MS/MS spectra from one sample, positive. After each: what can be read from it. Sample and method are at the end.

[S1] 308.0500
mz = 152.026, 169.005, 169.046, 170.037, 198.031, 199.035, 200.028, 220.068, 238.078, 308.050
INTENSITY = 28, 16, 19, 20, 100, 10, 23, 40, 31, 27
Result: Tentatively Clopidogrel carboxylic acid, O=C(O)C(c1ccccc1Cl)N1CCc2sccc2C1 (C15H14ClNO2S, [M+H]+). Class: Carboxylic acids and derivatives. tR 2.9 min.
Peaks:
  152.026 = C8H7ClN+
  169.005 = C8H6ClO2+
  170.037 = C8H9ClNO+
  198.031 = C9H9ClNO2+
  200.028 = C12H8OS+•
  308.050 = precursor
Candidates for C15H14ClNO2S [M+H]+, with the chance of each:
  0.51 Clopidogrel carboxylic acid, O=C(O)C(c1ccccc1Cl)N1CCc2sccc2C1
  0.03 O=C(O)C(c1ccc(Cl)cc1)N1CCc2sccc2C1 (in silico)
  0.46 other

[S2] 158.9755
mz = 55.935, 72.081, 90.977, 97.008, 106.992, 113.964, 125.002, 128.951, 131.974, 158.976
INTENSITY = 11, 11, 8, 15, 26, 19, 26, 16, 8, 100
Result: No formula scored well. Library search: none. tR 3.9 min.

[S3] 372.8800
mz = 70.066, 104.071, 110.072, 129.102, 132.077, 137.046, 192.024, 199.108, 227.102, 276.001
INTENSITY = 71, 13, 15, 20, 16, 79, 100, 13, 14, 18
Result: By mass alone: 137.046 C5H5N4O+, 129.102 C6H13N2O+, 110.072 C5H8N3+, 104.071 C4H10NO2+. No formula scored well. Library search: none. tR 0.2 min.

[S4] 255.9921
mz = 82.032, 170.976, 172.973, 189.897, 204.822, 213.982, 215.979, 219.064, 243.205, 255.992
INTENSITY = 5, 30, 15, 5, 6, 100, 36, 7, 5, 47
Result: Reads as inorganic or metal-containing ion. tR 1.6 min.

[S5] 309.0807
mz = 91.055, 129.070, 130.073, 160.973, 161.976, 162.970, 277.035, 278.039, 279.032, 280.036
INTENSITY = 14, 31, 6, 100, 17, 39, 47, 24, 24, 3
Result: By mass alone: 129.070 C10H9+, 91.055 C7H7+. No formula scored well. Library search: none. tR 3.9 min.

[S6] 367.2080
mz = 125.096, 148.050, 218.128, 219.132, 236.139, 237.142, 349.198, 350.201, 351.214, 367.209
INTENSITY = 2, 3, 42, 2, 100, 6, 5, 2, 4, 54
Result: No formula scored well. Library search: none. tR 2.7 min.

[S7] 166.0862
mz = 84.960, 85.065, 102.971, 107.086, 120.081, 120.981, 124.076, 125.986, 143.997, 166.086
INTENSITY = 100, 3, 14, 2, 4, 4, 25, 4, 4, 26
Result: The ion is C9H12NO2+. Some main peaks are unassigned, so the spectrum may be mixed. tR 2.6 min.

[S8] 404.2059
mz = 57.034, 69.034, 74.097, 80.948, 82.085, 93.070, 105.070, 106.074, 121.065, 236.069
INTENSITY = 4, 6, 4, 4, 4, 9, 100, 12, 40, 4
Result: Tentatively Cc1ccc(C2OC3COC(c4ccc(C)cc4)OC3C(C(O)CO)O2)cc1 (C22H26O6, [M+NH4]+). tR 4.4 min.
Peaks:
  57.034 = C3H5O+
  69.034 = C4H5O+
  93.070 = C7H9+
  105.070 = C8H9+
  121.065 = C8H9O+
Candidates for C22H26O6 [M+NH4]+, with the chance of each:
  0.62 Cc1ccc(C2OC3COC(c4ccc(C)cc4)OC3C(C(O)CO)O2)cc1
  0.38 other

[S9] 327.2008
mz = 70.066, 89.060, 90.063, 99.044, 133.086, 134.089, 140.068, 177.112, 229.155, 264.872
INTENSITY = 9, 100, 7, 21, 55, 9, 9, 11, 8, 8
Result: Tentatively heptaethylene glycol, OCCOCCOCCOCCOCCOCCOCCO (C14H30O8, [M+H]+). This scan alone may not settle the call. tR 2.2 min.
Peaks:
  89.060 = C4H9O2+
  99.044 = C5H7O2+
  133.086 = C6H13O3+
  177.112 = C8H17O4+
Candidates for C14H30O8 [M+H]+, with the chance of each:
  0.67 heptaethylene glycol, OCCOCCOCCOCCOCCOCCOCCO
  0.33 other

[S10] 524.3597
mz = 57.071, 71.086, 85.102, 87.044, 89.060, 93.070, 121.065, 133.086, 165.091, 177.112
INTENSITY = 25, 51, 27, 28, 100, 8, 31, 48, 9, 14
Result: By mass alone: 133.086 C6H13O3+, 121.065 C8H9O+, 93.070 C7H9+, 89.060 C4H9O2+, 87.044 C4H7O2+, 85.102 C6H13+. Possible markers: 133.086 (polyethylene glycol unit), 89.060 (polyethylene glycol unit). No formula scored well. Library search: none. tR 5.6 min.

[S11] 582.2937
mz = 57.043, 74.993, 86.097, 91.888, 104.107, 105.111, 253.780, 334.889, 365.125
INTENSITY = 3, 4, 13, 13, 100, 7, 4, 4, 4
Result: By mass alone: 104.107 C5H14NO+, 86.097 C5H12N+. Possible markers: 104.107 (choline). No formula scored well. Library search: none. tR 5.1 min.

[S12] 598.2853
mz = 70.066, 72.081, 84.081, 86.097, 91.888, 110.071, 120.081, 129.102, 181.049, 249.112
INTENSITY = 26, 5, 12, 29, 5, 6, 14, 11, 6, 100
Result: Ion formula probably C28H41N5NaO8+. This ion alone may not settle the call. tR 2.8 min.
Peaks:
  70.066 = C4H8N+
  72.081 = C4H10N+
  84.081 = C5H10N+
  86.097 = C5H12N+
  110.071 = C5H8N3+
  120.081 = C8H10N+
  129.102 = C6H13N2O+

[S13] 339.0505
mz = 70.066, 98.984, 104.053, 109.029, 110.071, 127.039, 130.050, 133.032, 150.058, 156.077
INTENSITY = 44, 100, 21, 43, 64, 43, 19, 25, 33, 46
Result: By mass alone: 130.050 C5H8NO3+, 127.039 C6H7O3+, 110.071 C5H8N3+, 109.029 C6H5O2+. Possible markers: 110.071 (histidine immonium). No formula scored well. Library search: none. tR 0.3 min.

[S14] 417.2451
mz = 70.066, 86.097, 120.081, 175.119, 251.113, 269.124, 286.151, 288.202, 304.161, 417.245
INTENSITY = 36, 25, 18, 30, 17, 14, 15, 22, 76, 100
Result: C17H33N6O6+; most likely C17H32N6O6 as [M+H]+. No structure assigned. tR 0.5 min.
Peaks:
  70.066 = C4H8N+
  86.097 = C5H12N+
  120.081 = C8H10N+
  175.119 = C6H15N4O2+
  269.124 = C11H17N4O4+
  286.151 = C11H20N5O4+
  417.245 = precursor

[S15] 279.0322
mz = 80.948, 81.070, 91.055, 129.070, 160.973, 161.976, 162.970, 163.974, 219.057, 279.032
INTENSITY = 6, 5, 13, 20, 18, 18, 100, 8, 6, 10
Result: By mass alone: 129.070 C10H9+, 91.055 C7H7+. Candidate ion formulas, none certain: C13H11O5S+ 0.38. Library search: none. tR 3.9 min.

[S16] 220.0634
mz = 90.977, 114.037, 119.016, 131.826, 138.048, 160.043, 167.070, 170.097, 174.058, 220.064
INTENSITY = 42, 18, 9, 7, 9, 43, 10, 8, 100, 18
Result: C8H14NO4S+; most likely C8H13NO4S as [M+H]+. No structure assigned. This scan alone may not settle the call. tR 1.8 min.
Peaks:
  114.037 = C5H8NS+
  119.016 = C4H7O2S+
  160.043 = C6H10NO2S+
  174.058 = C7H12NO2S+
  220.064 = precursor

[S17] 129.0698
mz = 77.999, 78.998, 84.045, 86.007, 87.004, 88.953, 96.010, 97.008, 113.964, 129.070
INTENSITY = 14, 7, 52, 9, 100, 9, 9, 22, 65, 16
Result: Ion formula probably C10H9+. The call may need more than this one scan. Some main peaks are unassigned, so the spectrum may be mixed. tR 3.9 min.

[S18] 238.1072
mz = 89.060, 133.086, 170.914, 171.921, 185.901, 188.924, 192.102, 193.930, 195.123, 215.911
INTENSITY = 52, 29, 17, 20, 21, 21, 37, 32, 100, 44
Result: C12H16NO4+; most likely C12H15NO4 as [M+H]+. No structure assigned. Some main peaks are unassigned, so the spectrum may be mixed. tR 0.5 min.

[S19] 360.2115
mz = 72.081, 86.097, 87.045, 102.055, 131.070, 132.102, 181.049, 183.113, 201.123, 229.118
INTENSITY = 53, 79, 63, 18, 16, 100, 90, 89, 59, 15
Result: C16H30N3O6+; most likely C16H29N3O6 as [M+H]+. No structure assigned. tR 2.2 min.
Peaks:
  72.081 = C4H10N+
  86.097 = C5H12N+
  87.045 = C4H7O2+
  102.055 = C4H8NO2+
  131.070 = C6H11O3+
  132.102 = C6H14NO2+
  181.049 = C9H9O4+
  183.113 = C9H15N2O2+
  201.123 = C9H17N2O3+
  229.118 = C10H17N2O4+
Candidates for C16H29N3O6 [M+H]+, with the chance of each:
  0.09 Glu-Val-Leu, CC(C)CC(NC(=O)C(NC(=O)C(N)CCC(=O)O)C(C)C)C(=O)O
  0.03 Glu-Val-Ile, CCC(C)C(NC(=O)C(NC(=O)C(N)CCC(=O)O)C(C)C)C(=O)O
  0.88 other

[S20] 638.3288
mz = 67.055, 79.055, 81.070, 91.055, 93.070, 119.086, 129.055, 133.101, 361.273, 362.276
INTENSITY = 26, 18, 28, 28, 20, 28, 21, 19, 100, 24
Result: Probably LPI 20:4, C29H49O12P, as [M+NH4]+. tR 5.0 min.
Peaks:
  67.055 = C5H7+
  79.055 = C6H7+
  81.070 = C6H9+
  91.055 = C7H7+
  93.070 = C7H9+
  119.086 = C9H11+
  129.055 = C6H9O3+
  133.101 = C10H13+
  361.273 = C23H37O3+

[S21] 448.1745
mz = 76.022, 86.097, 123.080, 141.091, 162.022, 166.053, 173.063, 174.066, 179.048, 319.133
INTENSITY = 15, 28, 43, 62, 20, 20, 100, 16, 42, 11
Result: Ion formula probably C18H30N3O8S+. tR 1.9 min.
Peaks:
  76.022 = C2H6NS+
  86.097 = C5H12N+
  123.080 = C8H11O+
  141.091 = C8H13O2+
  162.022 = C5H8NO3S+
  166.053 = C5H12NO3S+
  173.063 = C8H13O2S+
  179.048 = C5H11N2O3S+
  319.133 = C13H23N2O5S+

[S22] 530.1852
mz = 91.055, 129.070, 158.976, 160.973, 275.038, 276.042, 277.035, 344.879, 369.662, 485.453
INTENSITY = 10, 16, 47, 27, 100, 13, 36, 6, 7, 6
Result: By mass alone: 129.070 C10H9+, 91.055 C7H7+. No formula scored well. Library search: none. tR 3.9 min.

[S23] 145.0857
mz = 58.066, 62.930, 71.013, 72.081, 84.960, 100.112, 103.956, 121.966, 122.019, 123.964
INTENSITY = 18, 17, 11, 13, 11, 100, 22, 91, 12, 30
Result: Ion formula probably C7H13O3+. The call may need more than this one scan. Some main peaks are unassigned, so the spectrum may be mixed. tR 4.5 min.

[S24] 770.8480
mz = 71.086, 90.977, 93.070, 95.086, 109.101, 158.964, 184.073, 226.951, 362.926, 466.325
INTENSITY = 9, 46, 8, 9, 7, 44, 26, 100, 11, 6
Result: By mass alone: 109.101 C8H13+, 95.086 C7H11+, 93.070 C7H9+. No formula scored well. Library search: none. tR 8.2 min.

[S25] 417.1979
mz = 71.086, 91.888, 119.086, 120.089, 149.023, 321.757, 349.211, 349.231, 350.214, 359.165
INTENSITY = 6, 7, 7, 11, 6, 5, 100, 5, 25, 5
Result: By mass alone: 149.023 C8H5O3+, 119.086 C9H11+. No formula scored well. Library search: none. tR 6.6 min.

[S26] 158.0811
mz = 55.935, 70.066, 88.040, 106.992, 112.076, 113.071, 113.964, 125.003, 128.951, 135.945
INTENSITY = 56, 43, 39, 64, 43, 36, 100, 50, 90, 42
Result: C7H12NO3+; most likely C7H11NO3 as [M+H]+. No structure assigned. Some main peaks are unassigned, so the spectrum may be mixed. tR 0.5 min.

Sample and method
Organism or sample type: Homo sapiens
Acquired on: Q Exactive
Study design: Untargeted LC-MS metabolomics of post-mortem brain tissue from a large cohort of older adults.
Run details: material: brain tissue
Dataset: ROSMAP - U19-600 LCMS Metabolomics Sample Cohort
